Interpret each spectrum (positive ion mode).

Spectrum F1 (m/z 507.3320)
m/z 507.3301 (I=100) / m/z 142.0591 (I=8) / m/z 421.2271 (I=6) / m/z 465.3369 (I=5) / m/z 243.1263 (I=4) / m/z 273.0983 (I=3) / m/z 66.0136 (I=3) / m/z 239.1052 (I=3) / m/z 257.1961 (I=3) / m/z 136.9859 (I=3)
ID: Best ion formula, uncertain: C29H47O7+. This scan alone may not settle the call. It comes off at 6.2 min.

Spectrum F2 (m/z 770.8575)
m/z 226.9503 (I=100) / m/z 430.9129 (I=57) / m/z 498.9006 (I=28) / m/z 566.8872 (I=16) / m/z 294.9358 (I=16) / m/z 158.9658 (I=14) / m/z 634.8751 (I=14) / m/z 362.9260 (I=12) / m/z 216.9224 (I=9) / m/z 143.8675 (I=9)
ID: Likely salt cluster ion: C11H7O18F6Na10+. This scan alone may not settle the call. It comes off at 11.1 min.

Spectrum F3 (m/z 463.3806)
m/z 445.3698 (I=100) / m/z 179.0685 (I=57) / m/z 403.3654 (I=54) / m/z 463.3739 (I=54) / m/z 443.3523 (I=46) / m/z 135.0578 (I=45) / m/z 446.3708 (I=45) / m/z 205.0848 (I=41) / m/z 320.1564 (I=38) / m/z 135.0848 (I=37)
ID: Best ion formula, uncertain: C29H51O4+. This scan alone may not settle the call. Much of the strong signal is not assigned to this ion. It comes off at 8.9 min.

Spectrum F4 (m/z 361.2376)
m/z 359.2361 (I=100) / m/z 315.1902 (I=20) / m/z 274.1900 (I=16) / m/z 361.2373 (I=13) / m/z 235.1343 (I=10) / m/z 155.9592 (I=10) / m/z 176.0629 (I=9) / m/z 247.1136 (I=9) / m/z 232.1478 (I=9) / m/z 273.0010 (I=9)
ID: Best ion formula, uncertain: C22H33O4+. This scan alone may not settle the call. Much of the strong signal is not assigned to this ion. It comes off at 7.3 min.

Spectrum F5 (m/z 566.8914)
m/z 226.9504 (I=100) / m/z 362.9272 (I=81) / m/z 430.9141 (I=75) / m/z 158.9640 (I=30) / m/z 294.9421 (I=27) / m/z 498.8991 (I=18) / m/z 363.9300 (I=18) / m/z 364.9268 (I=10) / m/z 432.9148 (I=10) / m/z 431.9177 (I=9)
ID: Reads as inorganic or metal-containing ion. It comes off at 11.0 min.

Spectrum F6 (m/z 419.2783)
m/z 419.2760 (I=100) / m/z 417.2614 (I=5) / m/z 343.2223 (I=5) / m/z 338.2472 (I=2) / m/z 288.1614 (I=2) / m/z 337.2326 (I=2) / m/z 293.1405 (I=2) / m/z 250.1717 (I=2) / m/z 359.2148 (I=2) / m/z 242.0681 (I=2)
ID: The ion is C23H40NaO5+. This ion alone may not settle the call. It comes off at 6.4 min.

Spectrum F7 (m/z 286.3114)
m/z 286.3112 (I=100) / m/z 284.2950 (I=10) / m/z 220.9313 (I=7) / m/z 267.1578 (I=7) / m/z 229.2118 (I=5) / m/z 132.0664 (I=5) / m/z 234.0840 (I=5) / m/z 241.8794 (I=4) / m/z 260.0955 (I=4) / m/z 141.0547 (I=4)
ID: Best ion formula, uncertain: C18H40NO+. This scan alone may not settle the call. It comes off at 7.6 min.

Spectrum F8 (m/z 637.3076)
m/z 637.3087 (I=100) [C33H51O8P2+ precursor] / m/z 337.0223 (I=31) / m/z 581.2430 (I=29) [C29H43O8P2+ (C4H8 lost)] / m/z 393.0844 (I=20) [C15H23O8P2+] / m/z 469.1145 (I=19) [C21H27O8P2+] / m/z 582.2561 (I=14) / m/z 435.1745 (I=14) [C19H33O7P2+] / m/z 470.1125 (I=14) / m/z 525.1803 (I=13) [C25H35O8P2+] / m/z 526.1846 (I=13)
ID: Best ion formula, uncertain: C33H51O8P2+. This scan alone may not settle the call. It comes off at 8.5 min.
Possible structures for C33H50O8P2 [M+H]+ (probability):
CC(C)(C)c1ccc(OP2(=O)OCC3(CO2)COP(=O)(Oc2ccc(C(C)(C)C)cc2C(C)(C)C)OC3)c(C(C)(C)C)c1 30%
something else 70%

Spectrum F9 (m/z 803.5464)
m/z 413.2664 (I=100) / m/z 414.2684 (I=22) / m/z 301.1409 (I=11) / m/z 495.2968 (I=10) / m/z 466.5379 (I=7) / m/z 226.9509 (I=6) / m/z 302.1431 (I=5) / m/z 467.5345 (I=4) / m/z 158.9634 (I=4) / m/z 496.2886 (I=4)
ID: Best ion formula, uncertain: C48H76NaO8+. It comes off at 10.1 min.

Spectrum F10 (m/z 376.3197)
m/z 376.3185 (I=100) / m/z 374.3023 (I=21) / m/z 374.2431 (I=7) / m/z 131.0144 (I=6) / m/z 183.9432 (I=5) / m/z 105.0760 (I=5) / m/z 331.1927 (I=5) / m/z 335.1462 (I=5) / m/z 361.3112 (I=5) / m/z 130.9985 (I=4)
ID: Best ion formula, uncertain: C24H42NO2+. This scan alone may not settle the call. It comes off at 8.0 min.

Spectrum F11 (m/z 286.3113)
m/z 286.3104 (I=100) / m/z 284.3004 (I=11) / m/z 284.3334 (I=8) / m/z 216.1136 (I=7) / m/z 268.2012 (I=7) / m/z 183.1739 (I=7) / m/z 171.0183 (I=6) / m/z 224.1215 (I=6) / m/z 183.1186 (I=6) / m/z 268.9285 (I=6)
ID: Best ion formula, uncertain: C18H40NO+. This scan alone may not settle the call. It comes off at 6.6 min.

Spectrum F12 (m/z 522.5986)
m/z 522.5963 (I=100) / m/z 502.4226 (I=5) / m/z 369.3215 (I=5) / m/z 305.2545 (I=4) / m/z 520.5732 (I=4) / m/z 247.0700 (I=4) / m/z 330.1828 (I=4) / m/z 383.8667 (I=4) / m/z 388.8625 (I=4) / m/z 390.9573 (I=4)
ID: Best ion formula, uncertain: C36H76N+. This scan alone may not settle the call. It comes off at 9.3 min.

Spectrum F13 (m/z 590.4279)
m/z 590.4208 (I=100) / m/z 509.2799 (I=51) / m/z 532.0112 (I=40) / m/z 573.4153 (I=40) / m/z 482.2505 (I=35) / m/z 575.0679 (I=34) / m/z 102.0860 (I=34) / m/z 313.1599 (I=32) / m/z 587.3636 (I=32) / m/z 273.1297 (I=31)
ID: Best ion formula, uncertain: C31H60NO9+. This scan alone may not settle the call. Much of the strong signal is not assigned to this ion. It comes off at 6.1 min.

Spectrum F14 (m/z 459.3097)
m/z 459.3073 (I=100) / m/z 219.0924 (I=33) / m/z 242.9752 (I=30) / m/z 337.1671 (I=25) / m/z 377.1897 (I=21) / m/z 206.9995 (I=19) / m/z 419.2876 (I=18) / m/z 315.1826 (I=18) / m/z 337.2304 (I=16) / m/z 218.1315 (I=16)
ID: Best ion formula, uncertain: C28H43O5+. This scan alone may not settle the call. Much of the strong signal is not assigned to this ion. It comes off at 6.3 min.

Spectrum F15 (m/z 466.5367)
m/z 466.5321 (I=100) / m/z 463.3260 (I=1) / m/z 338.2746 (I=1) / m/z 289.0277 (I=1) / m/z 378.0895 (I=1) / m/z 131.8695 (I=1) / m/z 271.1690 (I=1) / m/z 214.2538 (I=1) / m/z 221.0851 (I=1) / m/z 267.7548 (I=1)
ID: Best ion formula, uncertain: C32H68N+. This scan alone may not settle the call. It comes off at 10.0 min.

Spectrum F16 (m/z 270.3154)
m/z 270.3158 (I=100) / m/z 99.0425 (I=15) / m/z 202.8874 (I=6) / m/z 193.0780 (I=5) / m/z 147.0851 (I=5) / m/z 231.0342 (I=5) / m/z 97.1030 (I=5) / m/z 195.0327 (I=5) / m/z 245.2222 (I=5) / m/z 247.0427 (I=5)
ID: Best ion formula, uncertain: C18H40N+. It comes off at 6.5 min.

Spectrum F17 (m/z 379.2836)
m/z 379.2820 (I=100) [C23H39O4+ precursor] / m/z 277.1776 (I=63) [C17H25O3+] / m/z 331.2166 (I=21) / m/z 295.1917 (I=17) [C17H27O4+ (C6H12 lost)] / m/z 361.2683 (I=17) / m/z 278.1803 (I=16) / m/z 265.1788 (I=15) [C16H25O3+] / m/z 313.2053 (I=11) / m/z 301.2112 (I=10) / m/z 248.1752 (I=9)
ID: Best ion formula, uncertain: C23H39O4+. It comes off at 8.7 min.
Possible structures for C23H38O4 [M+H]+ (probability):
Meteneprost, C=C1CC(O)C(C=CC(O)C(C)(C)CCCC)C1CC=CCCCC(=O)O 7%
Trimoprostil, CCCCC(C)(C)C(O)C=CC1C(C)CC(=O)C1CC=CCCCC(=O)O 3%
CCCCCCOC(=O)CCCC(C)(C)c1cc(O)c(C(C)(C)C)cc1O 3%
something else 87%

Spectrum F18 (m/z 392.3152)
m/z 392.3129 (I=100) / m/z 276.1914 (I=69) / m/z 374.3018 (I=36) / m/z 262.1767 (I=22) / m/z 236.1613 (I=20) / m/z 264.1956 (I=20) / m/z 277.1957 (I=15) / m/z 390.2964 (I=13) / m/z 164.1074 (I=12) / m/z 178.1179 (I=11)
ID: Best ion formula, uncertain: C24H42NO3+. This scan alone may not settle the call. It comes off at 7.3 min.

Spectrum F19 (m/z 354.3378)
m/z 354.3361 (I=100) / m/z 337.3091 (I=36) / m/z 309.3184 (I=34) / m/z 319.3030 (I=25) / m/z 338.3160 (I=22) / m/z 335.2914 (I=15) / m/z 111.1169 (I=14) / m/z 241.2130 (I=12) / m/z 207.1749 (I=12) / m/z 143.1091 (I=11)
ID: Best ion formula, uncertain: C22H44NO2+. It comes off at 8.1 min.

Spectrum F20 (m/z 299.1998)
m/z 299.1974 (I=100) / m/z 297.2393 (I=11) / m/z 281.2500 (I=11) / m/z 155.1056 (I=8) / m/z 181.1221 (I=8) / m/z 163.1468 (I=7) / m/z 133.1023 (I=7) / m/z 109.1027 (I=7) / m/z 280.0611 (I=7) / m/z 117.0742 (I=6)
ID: Best ion formula, uncertain: C18H28NaO2+. This ion alone may not settle the call. It comes off at 6.9 min.

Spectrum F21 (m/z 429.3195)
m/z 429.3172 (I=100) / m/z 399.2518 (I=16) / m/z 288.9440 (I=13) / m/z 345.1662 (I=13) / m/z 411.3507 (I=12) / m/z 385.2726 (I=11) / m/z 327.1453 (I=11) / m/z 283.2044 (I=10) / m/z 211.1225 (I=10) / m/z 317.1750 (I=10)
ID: Best ion formula, uncertain: C22H46NaO6+. This ion alone may not settle the call. It comes off at 6.6 min.

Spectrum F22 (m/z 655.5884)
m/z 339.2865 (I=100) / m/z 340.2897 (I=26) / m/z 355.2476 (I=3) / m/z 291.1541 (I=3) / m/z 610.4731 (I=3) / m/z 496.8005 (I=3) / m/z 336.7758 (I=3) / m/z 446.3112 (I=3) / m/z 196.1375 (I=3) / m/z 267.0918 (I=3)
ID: Best ion formula, uncertain: C38H80NaO6+. This scan alone may not settle the call. It comes off at 8.5 min.

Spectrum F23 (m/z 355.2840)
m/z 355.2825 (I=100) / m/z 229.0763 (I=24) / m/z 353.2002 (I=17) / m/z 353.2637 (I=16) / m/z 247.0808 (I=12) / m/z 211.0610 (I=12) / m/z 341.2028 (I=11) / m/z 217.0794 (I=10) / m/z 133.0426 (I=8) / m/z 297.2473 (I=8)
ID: Best ion formula, uncertain: C21H39O4+. This scan alone may not settle the call. It comes off at 6.4 min.

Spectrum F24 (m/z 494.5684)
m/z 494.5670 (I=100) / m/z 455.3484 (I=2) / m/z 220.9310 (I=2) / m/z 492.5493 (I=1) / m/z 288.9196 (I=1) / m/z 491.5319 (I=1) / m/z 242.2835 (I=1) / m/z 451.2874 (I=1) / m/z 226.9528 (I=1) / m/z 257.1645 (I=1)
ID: Best ion formula, uncertain: C34H72N+. This scan alone may not settle the call. It comes off at 9.8 min.

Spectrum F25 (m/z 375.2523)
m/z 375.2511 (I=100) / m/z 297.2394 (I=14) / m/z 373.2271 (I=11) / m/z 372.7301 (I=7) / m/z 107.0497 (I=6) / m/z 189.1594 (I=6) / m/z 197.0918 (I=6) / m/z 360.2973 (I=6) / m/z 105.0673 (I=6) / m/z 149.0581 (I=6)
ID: Best ion formula, uncertain: C21H36NaO4+. This ion alone may not settle the call. It comes off at 6.4 min.

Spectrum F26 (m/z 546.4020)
m/z 529.3735 (I=100) [C29H53O8+ (NH3 lost)] / m/z 546.3975 (I=94) [C29H56NO8+ precursor] / m/z 530.3779 (I=43) / m/z 247.2029 (I=30) [C17H27O+] / m/z 287.0494 (I=29) / m/z 127.0355 (I=28) / m/z 448.1509 (I=27) / m/z 351.6798 (I=26) / m/z 359.1919 (I=26) / m/z 275.2164 (I=25)
ID: Best ion formula, uncertain: C29H56NO8+. This scan alone may not settle the call. It comes off at 6.2 min.

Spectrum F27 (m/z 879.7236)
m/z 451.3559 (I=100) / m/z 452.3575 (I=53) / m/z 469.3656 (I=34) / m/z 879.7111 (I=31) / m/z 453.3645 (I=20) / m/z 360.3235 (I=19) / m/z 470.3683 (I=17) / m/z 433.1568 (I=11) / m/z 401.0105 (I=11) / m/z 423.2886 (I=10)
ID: Best ion formula, uncertain: C58H96NaO4+. This scan alone may not settle the call. It comes off at 10.4 min.

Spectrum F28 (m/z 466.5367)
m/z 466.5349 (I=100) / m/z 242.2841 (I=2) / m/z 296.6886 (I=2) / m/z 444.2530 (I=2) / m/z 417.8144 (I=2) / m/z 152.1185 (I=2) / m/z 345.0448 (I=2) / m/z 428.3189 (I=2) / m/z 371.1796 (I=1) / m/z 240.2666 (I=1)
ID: Best ion formula, uncertain: C32H68N+. This scan alone may not settle the call. It comes off at 9.5 min.

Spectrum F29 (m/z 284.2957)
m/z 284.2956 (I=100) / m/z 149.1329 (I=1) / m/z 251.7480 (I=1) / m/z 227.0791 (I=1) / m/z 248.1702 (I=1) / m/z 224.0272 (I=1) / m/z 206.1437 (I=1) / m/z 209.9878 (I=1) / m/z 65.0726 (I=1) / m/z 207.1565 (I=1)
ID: Best ion formula, uncertain: C18H38NO+. It comes off at 8.9 min.

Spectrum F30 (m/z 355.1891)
m/z 355.1889 (I=100) [C20H28NaO4+ precursor] / m/z 295.1667 (I=7) [C18H24NaO2+ (C2H4O2 lost)] / m/z 353.1730 (I=4) / m/z 296.1721 (I=2) / m/z 313.1800 (I=2) / m/z 301.1098 (I=1) / m/z 109.1026 (I=1) [C8H13+] / m/z 353.2341 (I=1) / m/z 337.1793 (I=1) [C20H26NaO3+ (H2O lost)] / m/z 293.1793 (I=1)
ID: Best ion formula, uncertain: C20H28NaO4+. This scan alone may not settle the call. It comes off at 3.6 min.

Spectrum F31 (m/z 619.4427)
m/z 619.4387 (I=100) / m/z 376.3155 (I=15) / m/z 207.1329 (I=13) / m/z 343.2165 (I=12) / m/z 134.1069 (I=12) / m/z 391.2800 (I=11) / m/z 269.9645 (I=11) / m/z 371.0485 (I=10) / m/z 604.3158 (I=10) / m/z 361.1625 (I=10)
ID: Best ion formula, uncertain: C31H64NaO10+. This ion alone may not settle the call. It comes off at 7.1 min.

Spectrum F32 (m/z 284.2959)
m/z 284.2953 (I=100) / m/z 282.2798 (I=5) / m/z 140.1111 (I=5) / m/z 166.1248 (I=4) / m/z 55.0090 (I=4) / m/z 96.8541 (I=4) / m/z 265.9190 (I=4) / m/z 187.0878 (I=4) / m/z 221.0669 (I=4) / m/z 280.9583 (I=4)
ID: Best ion formula, uncertain: C18H38NO+. It comes off at 10.6 min.

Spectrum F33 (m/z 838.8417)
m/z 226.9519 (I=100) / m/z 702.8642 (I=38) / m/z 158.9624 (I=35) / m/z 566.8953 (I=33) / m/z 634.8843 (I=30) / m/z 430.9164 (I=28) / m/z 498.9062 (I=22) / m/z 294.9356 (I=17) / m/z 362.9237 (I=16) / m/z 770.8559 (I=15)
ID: Likely salt cluster ion: C12H8O20F6Na11+. This scan alone may not settle the call. It comes off at 10.8 min.

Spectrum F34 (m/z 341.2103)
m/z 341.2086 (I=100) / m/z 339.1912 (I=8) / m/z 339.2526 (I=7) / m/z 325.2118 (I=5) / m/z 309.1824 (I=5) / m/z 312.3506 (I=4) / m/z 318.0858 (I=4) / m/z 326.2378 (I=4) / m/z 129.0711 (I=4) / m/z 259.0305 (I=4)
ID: Best ion formula, uncertain: C20H30NaO3+. This ion alone may not settle the call. It comes off at 5.9 min.

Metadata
Organism or sample type: Cyanobacteria
Acquired on: maXis
Preparation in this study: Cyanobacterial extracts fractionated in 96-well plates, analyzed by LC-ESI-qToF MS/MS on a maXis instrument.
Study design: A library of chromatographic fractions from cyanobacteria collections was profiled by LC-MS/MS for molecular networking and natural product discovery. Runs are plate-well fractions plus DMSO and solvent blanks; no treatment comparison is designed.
Run details: method: LC-ESI-qToF MS/MS, maXis
Title: Cyanobacteria
